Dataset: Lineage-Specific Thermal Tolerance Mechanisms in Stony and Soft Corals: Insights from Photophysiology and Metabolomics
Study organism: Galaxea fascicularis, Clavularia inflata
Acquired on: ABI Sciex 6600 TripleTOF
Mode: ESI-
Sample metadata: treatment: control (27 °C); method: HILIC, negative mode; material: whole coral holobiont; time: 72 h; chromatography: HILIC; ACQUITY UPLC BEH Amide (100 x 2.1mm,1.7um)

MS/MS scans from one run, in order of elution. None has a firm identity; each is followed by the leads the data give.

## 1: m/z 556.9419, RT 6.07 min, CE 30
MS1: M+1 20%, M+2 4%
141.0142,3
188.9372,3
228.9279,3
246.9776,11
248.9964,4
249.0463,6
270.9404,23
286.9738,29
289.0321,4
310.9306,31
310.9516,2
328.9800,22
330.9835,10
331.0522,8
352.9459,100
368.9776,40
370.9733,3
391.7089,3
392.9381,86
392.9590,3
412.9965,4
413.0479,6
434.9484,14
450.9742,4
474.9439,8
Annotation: Reads as inorganic or metal-containing ion. Estimated probability 0.80.

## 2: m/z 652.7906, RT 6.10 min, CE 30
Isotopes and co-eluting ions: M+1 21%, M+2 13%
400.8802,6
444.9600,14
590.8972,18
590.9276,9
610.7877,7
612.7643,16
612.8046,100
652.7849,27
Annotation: Reads as inorganic or metal-containing ion. This scan alone may not settle the call. Estimated probability 0.78.

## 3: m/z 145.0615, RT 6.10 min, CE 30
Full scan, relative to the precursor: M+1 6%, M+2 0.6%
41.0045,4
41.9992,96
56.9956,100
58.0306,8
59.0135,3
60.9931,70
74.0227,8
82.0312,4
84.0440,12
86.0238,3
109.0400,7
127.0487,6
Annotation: Likely Glutamine, NC(=O)CCC(N)C(=O)O (C5H10N2O3, [M-H]-). Likely class: Carboxylic acids and derivatives. Estimated probability 0.79.
Structure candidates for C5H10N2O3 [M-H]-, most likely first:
  Glutamine, NC(=O)CCC(N)C(=O)O 0.79
  other 0.21
Assigned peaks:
  41.0045 = C2HO-
  41.9992 = CNO- cyanate
  58.0306 = C2H4NO- loss of C3H5NO2
  60.9931 = CHO3- loss of C4H8N2
  84.0440 = C4H6NO- loss of CH3NO2
  109.0400 = C5H5N2O- loss of 2 H2O

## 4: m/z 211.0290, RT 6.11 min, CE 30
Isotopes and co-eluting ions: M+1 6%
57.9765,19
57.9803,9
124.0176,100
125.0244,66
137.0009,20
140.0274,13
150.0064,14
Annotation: The ion is C7H7N4O2S-. This scan alone may not settle the call.

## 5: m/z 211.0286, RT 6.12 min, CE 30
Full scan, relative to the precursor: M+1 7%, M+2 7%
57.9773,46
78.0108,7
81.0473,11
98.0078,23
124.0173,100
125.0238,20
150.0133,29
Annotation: Ion C7H7N4O2S-, likely [M-H]- of C7H8N4O2S; structure open. Estimated probability 0.84.
Assigned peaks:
  57.9773 = CNS-
  81.0473 = C4H5N2-
  98.0078 = C4H4NS-
  150.0133 = C6H4N3S- loss of CH3NO2

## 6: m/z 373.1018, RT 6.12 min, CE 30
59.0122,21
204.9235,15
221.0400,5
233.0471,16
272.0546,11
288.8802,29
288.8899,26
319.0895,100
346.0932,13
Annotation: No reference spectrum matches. Formula candidates: C22H17N2O2S-, score 0.13; C10H21N4O9S-, score 0.10. Losses from the precursor: HCN to 346.0932. By mass alone: 59.0122 C2H3O2-.

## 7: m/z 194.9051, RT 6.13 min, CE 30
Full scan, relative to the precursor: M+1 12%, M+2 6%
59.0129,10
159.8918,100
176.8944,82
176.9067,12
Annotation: Reads as inorganic or metal-containing ion. This scan alone may not settle the call. Estimated probability 0.78.

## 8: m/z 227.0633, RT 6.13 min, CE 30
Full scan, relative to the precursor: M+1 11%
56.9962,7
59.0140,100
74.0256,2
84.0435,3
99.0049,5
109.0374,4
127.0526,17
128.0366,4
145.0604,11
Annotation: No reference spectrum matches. Formula: undetermined. By mass alone: 59.0140 C2H3O2-, 56.9962 C2HO2-.

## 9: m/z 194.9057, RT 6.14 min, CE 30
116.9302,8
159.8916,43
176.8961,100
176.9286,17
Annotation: Reads as inorganic or metal-containing ion. Estimated probability 0.80.

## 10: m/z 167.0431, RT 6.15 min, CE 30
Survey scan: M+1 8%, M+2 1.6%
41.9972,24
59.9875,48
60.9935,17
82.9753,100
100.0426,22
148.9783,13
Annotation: Likely Glutamine, NC(=O)CCC(N)C(=O)O (C5H10N2O3, [M+Na-2H]-). Likely class: Carboxylic acids and derivatives. This ion alone may not settle the call. Estimated probability 0.74.
Assigned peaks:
  41.9972 = CNO- cyanate
  82.9753 = CNaO3- loss of C4H8N2

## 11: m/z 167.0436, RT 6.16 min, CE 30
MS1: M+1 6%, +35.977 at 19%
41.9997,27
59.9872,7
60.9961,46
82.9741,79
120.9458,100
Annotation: The ion is C5H8N2NaO3-. This ion alone may not settle the call. Some main peaks are unassigned, so the spectrum may be mixed.

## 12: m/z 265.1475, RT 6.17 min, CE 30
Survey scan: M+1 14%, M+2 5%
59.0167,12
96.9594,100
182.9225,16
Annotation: Ion C12H25O4S-, likely [M-H]- of C12H26O4S; structure open. Likely class: Organic sulfuric acids and derivatives. Estimated probability 0.83.
Structure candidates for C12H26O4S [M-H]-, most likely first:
  Dodecyl sulfate, CCCCCCCCCCCCOS(=O)(=O)O 0.30
  dodecan-4-yl hydrogen sulfate, CCCCCCCCC(CCC)OS(=O)(=O)O 0.05
  dodecan-5-yl hydrogen sulfate, CCCCCCCC(CCCC)OS(=O)(=O)O 0.04
  other 0.61
Assigned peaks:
  96.9594 = HO4S-

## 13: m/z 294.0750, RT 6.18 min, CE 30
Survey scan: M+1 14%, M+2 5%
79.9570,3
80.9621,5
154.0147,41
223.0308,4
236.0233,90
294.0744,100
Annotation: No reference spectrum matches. Formula: undetermined.

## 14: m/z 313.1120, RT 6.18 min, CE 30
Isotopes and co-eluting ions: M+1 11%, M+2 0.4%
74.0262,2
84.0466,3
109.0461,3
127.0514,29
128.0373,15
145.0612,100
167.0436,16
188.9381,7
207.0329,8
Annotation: Best ion formula, uncertain: C12H17N4O6-. Estimated probability 0.54.
Assigned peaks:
  127.0514 = C5H7N2O2-
  145.0612 = C5H9N2O3-

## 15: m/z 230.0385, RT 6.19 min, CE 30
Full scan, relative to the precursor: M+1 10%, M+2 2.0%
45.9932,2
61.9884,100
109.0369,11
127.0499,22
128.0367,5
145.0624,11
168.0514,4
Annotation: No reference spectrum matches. Formula candidates: C7H8N3O6-, score 0.16.

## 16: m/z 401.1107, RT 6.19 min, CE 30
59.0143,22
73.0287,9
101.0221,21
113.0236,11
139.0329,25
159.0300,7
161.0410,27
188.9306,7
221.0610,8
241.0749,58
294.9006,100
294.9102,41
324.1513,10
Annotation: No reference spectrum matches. Formula: undetermined. By mass alone: 73.0287 C3H5O2-, 59.0143 C2H3O2-. The spectrum may be mixed.

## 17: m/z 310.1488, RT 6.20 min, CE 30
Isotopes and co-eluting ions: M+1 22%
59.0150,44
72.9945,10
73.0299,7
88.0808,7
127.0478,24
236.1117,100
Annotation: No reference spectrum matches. Formula candidates: C16H24NO3S-, score 0.55. Top candidate: [M-H]- of C16H25NO3S. If C16H24NO3S-: fragments: 236.1117 C13H18NOS-, 73.0299 C3H5O2-, 72.9945 C2HO3-, 59.0150 C2H3O2-.

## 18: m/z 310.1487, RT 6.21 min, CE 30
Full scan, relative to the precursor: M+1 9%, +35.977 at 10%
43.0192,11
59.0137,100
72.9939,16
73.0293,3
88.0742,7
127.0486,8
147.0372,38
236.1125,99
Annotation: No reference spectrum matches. Formula candidates: C16H24NO3S-, score 0.31. By mass alone: 72.9939 C2HO3-, 59.0137 C2H3O2-, 43.0192 C2H3O-.

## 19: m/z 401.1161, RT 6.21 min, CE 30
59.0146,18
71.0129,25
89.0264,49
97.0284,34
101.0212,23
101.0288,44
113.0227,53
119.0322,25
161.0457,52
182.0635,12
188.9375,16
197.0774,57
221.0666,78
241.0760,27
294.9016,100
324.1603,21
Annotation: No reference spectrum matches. Formula: undetermined. By mass alone: 71.0129 C3H3O2-, 59.0146 C2H3O2-.
